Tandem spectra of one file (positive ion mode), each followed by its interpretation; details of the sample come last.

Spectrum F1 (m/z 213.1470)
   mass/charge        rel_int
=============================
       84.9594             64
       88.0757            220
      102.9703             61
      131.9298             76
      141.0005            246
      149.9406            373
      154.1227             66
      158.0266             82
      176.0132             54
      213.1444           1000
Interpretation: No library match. No confident formula. Retention time: 241 s.

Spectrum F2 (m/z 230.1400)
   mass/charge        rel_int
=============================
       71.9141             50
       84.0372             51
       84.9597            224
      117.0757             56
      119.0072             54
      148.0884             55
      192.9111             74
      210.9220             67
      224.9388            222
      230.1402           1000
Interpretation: Likely inorganic or metal-containing ion. A better scan would help confirm this. Confidence 0.78. Retention time: 242 s.

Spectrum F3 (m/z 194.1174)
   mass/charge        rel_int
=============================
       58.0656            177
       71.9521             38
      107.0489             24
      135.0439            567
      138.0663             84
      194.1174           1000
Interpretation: Tentatively (4-carboxyphenyl)methyl-trimethylazanium, C[N+](C)(C)Cc1ccc(C(=O)O)cc1 (C11H16NO2, [M]+). Confidence 0.57. Retention time: 245 s.
Possible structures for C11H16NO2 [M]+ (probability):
  (4-carboxyphenyl)methyl-trimethylazanium, C[N+](C)(C)Cc1ccc(C(=O)O)cc1 57%
  (3-carboxyphenyl)methyl-trimethylazanium, C[N+](C)(C)Cc1cccc(C(=O)O)c1 6%
  other 37%
Peaks:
  m/z 58.0656 C3H8N+
  m/z 107.0489 C7H7O+ (loss of C4H9NO)
  m/z 135.0439 C8H7O2+ (loss of C3H9N)
  m/z 194.1174 C11H16NO2+ precursor

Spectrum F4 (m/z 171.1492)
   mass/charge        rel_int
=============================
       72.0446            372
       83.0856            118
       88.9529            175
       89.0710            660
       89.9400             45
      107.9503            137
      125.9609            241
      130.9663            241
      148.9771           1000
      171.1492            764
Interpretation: Tentative composition C9H19N2O+. Retention time: 246 s.

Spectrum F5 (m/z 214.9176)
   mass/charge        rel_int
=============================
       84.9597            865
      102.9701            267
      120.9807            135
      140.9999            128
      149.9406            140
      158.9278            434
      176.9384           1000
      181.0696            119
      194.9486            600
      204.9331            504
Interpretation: Likely inorganic or metal-containing ion. Confidence 0.80. Retention time: 249 s.

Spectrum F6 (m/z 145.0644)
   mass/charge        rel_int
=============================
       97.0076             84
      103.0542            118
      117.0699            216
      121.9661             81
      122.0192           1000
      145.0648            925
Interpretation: Tentative composition C10H9O+. This spectrum alone may not be enough to confirm it. Retention time: 253 s.

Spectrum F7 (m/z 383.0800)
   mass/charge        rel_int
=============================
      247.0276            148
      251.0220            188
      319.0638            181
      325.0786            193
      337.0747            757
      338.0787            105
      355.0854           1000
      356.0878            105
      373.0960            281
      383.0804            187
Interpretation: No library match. No confident formula. Mass differences fit CO to 355.0854, CH2O2 to 337.0747, CH2O2 + H2O to 319.0638. Retention time: 254 s.

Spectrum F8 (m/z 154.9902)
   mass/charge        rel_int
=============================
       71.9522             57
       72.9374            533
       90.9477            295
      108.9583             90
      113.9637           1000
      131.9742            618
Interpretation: Likely inorganic or metal-containing ion. Confidence 0.80. Retention time: 263 s.

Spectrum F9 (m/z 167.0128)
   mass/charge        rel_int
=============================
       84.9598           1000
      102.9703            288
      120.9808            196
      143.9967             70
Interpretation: Likely inorganic or metal-containing ion. Confidence 0.80. Retention time: 263 s.

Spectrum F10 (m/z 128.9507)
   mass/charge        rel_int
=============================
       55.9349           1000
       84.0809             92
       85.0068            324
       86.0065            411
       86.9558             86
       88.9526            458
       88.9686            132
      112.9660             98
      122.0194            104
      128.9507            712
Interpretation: Likely inorganic or metal-containing ion. Confidence 0.80. Retention time: 264 s.

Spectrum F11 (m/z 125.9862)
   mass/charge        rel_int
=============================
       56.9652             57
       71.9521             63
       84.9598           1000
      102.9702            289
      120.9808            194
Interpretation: Reads as calcium adduct ion (CaC3H4NO2+). Confidence 0.65. Retention time: 264 s.

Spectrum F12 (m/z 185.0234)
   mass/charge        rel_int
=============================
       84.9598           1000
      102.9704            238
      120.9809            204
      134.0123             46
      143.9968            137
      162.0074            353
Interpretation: Reads as calcium adduct ion (CaC5H9N2O3+). Confidence 0.93. Retention time: 266 s.

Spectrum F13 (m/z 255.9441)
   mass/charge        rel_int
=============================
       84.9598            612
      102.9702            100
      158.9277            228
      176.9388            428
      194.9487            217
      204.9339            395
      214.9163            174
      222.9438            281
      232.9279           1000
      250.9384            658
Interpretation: Likely inorganic or metal-containing ion. Confidence 0.80. Retention time: 273 s.

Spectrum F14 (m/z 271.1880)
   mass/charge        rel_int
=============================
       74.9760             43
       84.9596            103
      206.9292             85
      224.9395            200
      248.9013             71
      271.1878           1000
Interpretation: Likely inorganic or metal-containing ion. A better scan would help confirm this. Confidence 0.78. Retention time: 275 s.

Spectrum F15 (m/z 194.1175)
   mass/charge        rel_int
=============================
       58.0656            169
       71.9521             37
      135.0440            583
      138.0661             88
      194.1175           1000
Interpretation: Tentatively (4-carboxyphenyl)methyl-trimethylazanium, C[N+](C)(C)Cc1ccc(C(=O)O)cc1 (C11H16NO2, [M]+). Confidence 0.56. Retention time: 275 s.
Possible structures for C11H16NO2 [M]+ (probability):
  (4-carboxyphenyl)methyl-trimethylazanium, C[N+](C)(C)Cc1ccc(C(=O)O)cc1 56%
  (3-carboxyphenyl)methyl-trimethylazanium, C[N+](C)(C)Cc1cccc(C(=O)O)c1 6%
  other 38%
Peaks:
  m/z 58.0656 C3H8N+
  m/z 135.0440 C8H7O2+ (loss of C3H9N)
  m/z 194.1175 C11H16NO2+ precursor

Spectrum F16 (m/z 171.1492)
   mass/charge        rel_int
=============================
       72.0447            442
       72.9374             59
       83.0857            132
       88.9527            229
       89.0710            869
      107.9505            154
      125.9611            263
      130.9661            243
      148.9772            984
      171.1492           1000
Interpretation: Tentative composition C9H19N2O+. Retention time: 276 s.

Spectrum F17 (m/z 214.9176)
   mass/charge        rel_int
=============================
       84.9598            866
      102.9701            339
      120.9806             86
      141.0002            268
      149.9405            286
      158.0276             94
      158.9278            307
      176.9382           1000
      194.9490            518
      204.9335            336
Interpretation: Likely inorganic or metal-containing ion. Confidence 0.80. Retention time: 279 s.

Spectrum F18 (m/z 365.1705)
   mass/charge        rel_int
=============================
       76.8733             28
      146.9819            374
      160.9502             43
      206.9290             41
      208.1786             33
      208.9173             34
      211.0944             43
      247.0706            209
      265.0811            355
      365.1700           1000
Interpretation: Likely bis(2-butoxyethyl) 2-hydroxyethyl phosphate, CCCCOCCOP(=O)(OCCO)OCCOCCCC (C14H31O7P, [M+Na]+). Class: Organic phosphoric acids and derivatives. Confidence 0.71. Retention time: 283 s.
Possible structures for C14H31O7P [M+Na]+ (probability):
  bis(2-butoxyethyl) 2-hydroxyethyl phosphate, CCCCOCCOP(=O)(OCCO)OCCOCCCC 71%
  other 29%
Peaks:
  m/z 146.9819 C2H5NaO4P+
  m/z 247.0706 C8H17NaO5P+
  m/z 265.0811 C8H19NaO6P+
  m/z 365.1700 C14H31NaO7P+ precursor

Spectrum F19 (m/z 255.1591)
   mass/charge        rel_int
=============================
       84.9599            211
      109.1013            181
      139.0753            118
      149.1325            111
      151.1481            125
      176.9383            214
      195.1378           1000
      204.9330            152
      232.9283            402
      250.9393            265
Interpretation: Likely formula C14H22O4 ([M+H]+, ion C14H23O4+). Confidence 0.89. Retention time: 285 s.
Peaks:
  m/z 109.1013 C8H13+
  m/z 139.0753 C8H11O2+
  m/z 149.1325 C11H17+
  m/z 151.1481 C11H19+
  m/z 195.1378 C12H19O2+ (loss of C2H4O2)

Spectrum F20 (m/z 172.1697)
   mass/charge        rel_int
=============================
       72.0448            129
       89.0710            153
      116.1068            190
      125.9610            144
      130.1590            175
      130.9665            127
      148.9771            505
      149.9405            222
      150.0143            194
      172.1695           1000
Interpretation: Likely formula C10H21NO ([M+H]+, ion C10H22NO+). Retention time: 286 s.

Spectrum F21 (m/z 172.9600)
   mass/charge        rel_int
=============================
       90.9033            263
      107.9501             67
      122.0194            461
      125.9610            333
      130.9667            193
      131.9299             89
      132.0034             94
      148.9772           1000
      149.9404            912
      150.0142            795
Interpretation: Likely inorganic or metal-containing ion. Confidence 0.80. Retention time: 288 s.

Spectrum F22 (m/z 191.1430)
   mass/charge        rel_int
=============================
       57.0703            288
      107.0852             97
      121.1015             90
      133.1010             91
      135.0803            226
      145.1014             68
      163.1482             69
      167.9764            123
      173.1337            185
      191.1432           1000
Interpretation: Likely formula C13H18O ([M+H]+, ion C13H19O+). Confidence 0.82. Retention time: 290 s.
Peaks:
  m/z 57.0703 C4H9+
  m/z 107.0852 C8H11+ (loss of C5H8O)
  m/z 121.1015 C9H13+ (loss of C4H6O)
  m/z 133.1010 C10H13+ (loss of C3H6O)
  m/z 135.0803 C9H11O+ (loss of C4H8)
  m/z 145.1014 C11H13+ (loss of C2H6O)
  m/z 163.1482 C12H19+ (loss of CO)
  m/z 191.1432 C13H19O+ precursor

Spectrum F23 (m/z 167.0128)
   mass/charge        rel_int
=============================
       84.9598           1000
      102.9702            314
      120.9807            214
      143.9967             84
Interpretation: Likely inorganic or metal-containing ion. Confidence 0.80. Retention time: 293 s.

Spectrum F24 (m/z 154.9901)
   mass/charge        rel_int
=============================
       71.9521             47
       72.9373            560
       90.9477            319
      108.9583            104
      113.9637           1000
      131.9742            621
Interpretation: Likely inorganic or metal-containing ion. Confidence 0.80. Retention time: 293 s.

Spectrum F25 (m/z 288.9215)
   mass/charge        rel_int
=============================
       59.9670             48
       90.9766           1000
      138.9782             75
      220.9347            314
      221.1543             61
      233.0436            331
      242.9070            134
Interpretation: Likely inorganic or metal-containing ion. A better scan would help confirm this. Confidence 0.78. Retention time: 294 s.

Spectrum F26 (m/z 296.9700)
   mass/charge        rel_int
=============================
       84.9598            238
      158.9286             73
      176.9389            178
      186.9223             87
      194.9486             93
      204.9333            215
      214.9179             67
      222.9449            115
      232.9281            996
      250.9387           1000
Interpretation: Likely inorganic or metal-containing ion. Confidence 0.80. Retention time: 295 s.

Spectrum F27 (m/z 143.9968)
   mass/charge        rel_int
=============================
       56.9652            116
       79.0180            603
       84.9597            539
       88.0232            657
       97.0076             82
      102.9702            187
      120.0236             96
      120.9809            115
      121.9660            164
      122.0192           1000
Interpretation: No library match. No confident formula. Retention time: 296 s.

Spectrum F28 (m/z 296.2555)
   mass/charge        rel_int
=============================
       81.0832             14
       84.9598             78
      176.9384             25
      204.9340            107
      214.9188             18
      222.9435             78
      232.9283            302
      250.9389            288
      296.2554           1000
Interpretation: Likely inorganic or metal-containing ion. Confidence 0.80. Retention time: 298 s.

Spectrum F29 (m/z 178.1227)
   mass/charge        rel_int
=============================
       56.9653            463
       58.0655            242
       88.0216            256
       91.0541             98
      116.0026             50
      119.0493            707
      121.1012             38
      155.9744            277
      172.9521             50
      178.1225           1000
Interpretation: Tentative composition C11H16NO+. Confidence 0.71. Retention time: 300 s.
Possible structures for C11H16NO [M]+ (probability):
  trimethyl(phenacyl)azanium, C[N+](C)(C)CC(=O)c1ccccc1 10%
  (2-formylphenyl)methyl-trimethylazanium, C[N+](C)(C)Cc1ccccc1C=O 7%
  (3-formylphenyl)methyl-trimethylazanium, C[N+](C)(C)Cc1cccc(C=O)c1 6%
  (4-formylphenyl)methyl-trimethylazanium, C[N+](C)(C)Cc1ccc(C=O)cc1 5%
  other 72%
Peaks:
  m/z 58.0655 C3H8N+
  m/z 91.0541 C7H7+ (loss of C4H9NO)
  m/z 119.0493 C8H7O+ (loss of C3H9N)
  m/z 121.1012 C9H13+ (loss of C2H3NO)
  m/z 178.1225 C11H16NO+ precursor

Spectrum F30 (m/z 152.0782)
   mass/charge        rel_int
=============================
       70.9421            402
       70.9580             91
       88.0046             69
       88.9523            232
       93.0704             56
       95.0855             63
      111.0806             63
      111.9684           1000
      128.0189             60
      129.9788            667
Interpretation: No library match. No confident formula. Retention time: 301 s.

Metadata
MS platform: Q Exactive
Preparation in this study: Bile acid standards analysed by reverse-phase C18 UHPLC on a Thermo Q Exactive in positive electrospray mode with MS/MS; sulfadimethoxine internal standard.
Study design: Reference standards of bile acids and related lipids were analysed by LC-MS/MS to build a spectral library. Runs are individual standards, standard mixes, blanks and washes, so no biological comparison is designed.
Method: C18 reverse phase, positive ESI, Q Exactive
Run type: standard
Study: ONR Primary Bile acids
MassIVE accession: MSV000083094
